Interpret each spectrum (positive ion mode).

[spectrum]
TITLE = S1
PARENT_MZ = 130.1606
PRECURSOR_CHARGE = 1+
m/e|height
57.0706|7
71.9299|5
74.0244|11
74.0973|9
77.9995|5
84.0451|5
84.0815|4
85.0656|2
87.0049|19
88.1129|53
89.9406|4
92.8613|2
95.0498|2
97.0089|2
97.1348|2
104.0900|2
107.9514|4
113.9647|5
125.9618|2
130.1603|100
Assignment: Ion formula probably C8H20N+. This scan alone may not settle the call. Estimated probability 0.69. Elutes at 252 s.

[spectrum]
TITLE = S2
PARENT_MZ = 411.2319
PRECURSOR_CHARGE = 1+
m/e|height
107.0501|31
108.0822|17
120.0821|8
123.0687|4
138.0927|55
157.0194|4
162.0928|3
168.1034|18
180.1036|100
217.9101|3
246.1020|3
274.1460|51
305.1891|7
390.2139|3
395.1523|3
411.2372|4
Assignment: C24H31N2O4+; most likely C24H30N2O4 as [M+H]+. No structure assigned. This scan alone may not settle the call. Estimated probability 0.74. Elutes at 260 s.

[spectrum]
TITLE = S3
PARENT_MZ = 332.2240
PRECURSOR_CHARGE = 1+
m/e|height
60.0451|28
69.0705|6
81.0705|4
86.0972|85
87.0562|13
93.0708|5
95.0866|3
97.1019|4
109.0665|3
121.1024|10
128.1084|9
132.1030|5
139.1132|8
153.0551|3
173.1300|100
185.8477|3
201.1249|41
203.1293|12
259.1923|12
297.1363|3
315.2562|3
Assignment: Ion formula probably C20H30NO3+. The call may need more than this one scan. Some main peaks are unassigned, so the spectrum may be mixed. Elutes at 248 s.

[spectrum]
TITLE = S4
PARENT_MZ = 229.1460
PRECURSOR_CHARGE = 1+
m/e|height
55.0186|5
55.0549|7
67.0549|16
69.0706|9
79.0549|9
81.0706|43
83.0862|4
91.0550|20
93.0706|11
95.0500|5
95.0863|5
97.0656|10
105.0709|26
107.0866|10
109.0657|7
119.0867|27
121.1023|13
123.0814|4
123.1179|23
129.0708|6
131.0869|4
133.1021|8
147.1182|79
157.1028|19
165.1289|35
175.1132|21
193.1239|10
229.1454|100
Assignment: A weak lead: FA 12:2;O2, C12H20O4, [M+H]+. This scan alone may not settle the call. Estimated probability 0.67. Elutes at 278 s.

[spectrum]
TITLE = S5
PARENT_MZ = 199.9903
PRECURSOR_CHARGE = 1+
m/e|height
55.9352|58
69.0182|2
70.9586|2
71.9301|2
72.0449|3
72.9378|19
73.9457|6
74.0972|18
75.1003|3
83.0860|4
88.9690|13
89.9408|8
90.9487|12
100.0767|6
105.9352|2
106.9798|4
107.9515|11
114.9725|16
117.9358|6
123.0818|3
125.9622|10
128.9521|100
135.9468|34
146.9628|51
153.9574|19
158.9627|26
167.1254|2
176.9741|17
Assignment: Reads as inorganic or metal-containing ion. Estimated probability 0.80. Elutes at 259 s.

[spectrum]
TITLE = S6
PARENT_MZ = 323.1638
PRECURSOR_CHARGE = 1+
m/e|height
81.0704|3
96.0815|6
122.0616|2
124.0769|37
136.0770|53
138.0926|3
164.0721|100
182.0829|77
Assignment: Ion formula probably C16H23N2O5+. This scan alone may not settle the call. Estimated probability 0.89. Elutes at 252 s.

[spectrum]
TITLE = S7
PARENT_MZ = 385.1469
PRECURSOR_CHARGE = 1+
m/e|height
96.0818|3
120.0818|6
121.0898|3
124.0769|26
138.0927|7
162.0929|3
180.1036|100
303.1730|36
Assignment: Ion formula probably C16H26NaO9+. Another ion of the same compound would help confirm this. Some main peaks are unassigned, so the spectrum may be mixed. Elutes at 275 s.

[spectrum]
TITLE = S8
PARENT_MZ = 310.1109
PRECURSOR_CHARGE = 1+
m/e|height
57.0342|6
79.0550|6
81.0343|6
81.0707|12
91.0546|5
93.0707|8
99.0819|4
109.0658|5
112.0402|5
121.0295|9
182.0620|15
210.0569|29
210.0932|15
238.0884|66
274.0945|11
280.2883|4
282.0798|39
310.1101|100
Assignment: Ion formula probably C15H20NO4S+. Estimated probability 0.63. Elutes at 263 s.

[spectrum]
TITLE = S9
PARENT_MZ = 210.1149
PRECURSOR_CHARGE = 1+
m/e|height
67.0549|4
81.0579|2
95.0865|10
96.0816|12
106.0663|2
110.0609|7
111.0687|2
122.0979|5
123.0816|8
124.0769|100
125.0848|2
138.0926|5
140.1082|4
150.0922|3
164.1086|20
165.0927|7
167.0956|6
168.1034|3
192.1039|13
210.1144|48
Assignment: Ion formula probably C11H16NO3+. This scan alone may not settle the call. Estimated probability 0.52. Elutes at 276 s.

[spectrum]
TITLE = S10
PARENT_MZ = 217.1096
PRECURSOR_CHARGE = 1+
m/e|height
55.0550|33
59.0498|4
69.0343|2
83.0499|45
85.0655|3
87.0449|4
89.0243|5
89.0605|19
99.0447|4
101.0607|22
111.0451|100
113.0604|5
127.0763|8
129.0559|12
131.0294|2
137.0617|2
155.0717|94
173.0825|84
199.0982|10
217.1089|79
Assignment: Tentatively Lactone G (AA-DEG), O=C1CCCCC(=O)OCCOCCO1 (C10H16O5, [M+H]+). Estimated probability 0.61. Elutes at 268 s.
Candidates for C10H16O5 [M+H]+, with the chance of each: Lactone G (AA-DEG), O=C1CCCCC(=O)OCCOCCO1 0.61 | not listed 0.39

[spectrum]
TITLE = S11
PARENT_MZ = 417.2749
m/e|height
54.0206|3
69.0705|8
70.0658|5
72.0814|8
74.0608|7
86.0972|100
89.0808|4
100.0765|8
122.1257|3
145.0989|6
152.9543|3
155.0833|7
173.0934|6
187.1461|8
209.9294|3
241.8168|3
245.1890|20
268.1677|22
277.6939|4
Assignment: C19H37N4O6+; most likely C19H36N4O6 as [M+H]+. No structure assigned. Class: Polypeptides. This scan alone may not settle the call. Estimated probability 0.87. Elutes at 249 s.

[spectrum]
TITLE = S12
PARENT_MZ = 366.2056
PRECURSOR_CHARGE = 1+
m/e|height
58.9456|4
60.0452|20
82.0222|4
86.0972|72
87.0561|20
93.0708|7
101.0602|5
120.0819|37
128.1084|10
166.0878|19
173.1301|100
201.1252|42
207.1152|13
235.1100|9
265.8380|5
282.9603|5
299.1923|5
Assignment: C18H28N3O5+; most likely C18H27N3O5 as [M+H]+. No structure assigned. This scan alone may not settle the call. Estimated probability 0.82. Elutes at 258 s.
Candidates for C18H27N3O5 [M+H]+, with the chance of each: Ser-Phe-Leu, CC(C)CC(NC(=O)C(Cc1ccccc1)NC(=O)C(N)CO)C(=O)O 0.16 | Ser-Phe-Ile, CCC(C)C(NC(=O)C(Cc1ccccc1)NC(=O)C(N)CO)C(=O)O 0.11 | not listed 0.73

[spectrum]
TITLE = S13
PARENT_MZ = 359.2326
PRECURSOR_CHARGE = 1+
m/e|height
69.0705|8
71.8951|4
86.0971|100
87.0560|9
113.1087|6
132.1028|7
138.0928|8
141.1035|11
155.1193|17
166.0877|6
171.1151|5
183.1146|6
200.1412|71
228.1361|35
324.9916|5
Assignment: Ion formula probably C16H31N4O5+. This scan alone may not settle the call. Estimated probability 0.74. Elutes at 248 s.
Candidates for C16H30N4O5 [M+H]+, with the chance of each: Leu-Asn-Ile, CCC(C)C(NC(=O)C(CC(N)=O)NC(=O)C(N)CC(C)C)C(=O)O 0.11 | Ile-Asn-Ile, CCC(C)C(N)C(=O)NC(CC(N)=O)C(=O)NC(C(=O)O)C(C)CC 0.07 | Ile-Asn-Leu, CCC(C)C(N)C(=O)NC(CC(N)=O)C(=O)NC(CC(C)C)C(=O)O 0.04 | Leu-Asn-Leu, CC(C)CC(N)C(=O)NC(CC(N)=O)C(=O)NC(CC(C)C)C(=O)O 0.04 | not listed 0.74

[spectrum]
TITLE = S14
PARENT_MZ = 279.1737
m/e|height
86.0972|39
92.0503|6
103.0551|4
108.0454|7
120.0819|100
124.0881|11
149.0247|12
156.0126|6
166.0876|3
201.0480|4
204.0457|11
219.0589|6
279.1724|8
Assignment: Ion formula probably C15H23N2O3+. This scan alone may not settle the call. Estimated probability 0.53. Elutes at 247 s.
Candidates for C15H22N2O3 [M+H]+, with the chance of each: H-Ile-Phe, CCC(C)C(N)C(=O)NC(Cc1ccccc1)C(=O)O 0.16 | H-Leu-Phe-OH, CC(C)CC(N)C(=O)NC(Cc1ccccc1)C(=O)O 0.10 | not listed 0.74

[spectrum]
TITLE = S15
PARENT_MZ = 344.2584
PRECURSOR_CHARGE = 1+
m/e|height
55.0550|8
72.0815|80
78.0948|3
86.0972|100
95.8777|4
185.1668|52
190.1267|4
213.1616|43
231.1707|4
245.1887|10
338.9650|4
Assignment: Ion formula probably C17H34N3O4+. This scan alone may not settle the call. Estimated probability 0.73. Elutes at 258 s.

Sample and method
Sample origin: Mus musculus
MS platform: Q Exactive
Project: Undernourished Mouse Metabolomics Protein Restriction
